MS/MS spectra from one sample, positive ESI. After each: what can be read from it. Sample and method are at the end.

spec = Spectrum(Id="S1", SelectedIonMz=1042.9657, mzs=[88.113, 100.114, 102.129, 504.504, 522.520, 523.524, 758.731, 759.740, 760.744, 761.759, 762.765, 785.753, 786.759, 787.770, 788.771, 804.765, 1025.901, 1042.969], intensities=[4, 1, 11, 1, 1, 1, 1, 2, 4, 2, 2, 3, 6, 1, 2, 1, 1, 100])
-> Ion formula probably C67H128NO6+. A better scan would help confirm this. It comes off at 11.1 min.

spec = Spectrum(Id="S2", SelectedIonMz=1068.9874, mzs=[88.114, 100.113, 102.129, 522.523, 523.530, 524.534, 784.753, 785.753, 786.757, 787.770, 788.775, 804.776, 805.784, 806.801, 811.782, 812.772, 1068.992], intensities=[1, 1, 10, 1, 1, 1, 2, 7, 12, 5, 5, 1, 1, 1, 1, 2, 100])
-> Ion formula probably C69H130NO6+. It comes off at 11.1 min.

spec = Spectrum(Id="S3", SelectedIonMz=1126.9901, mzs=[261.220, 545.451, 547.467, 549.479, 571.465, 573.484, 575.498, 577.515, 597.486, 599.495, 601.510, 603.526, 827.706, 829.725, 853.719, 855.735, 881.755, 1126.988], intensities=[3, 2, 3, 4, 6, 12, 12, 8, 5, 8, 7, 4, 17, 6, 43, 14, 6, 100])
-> Ion formula probably C71H132NO8+. It comes off at 11.0 min.

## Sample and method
Sample origin: Homo sapiens
Method: QTOF positive mode
Treatment: before acute exercise
Material: subcutaneous adipose tissue
Data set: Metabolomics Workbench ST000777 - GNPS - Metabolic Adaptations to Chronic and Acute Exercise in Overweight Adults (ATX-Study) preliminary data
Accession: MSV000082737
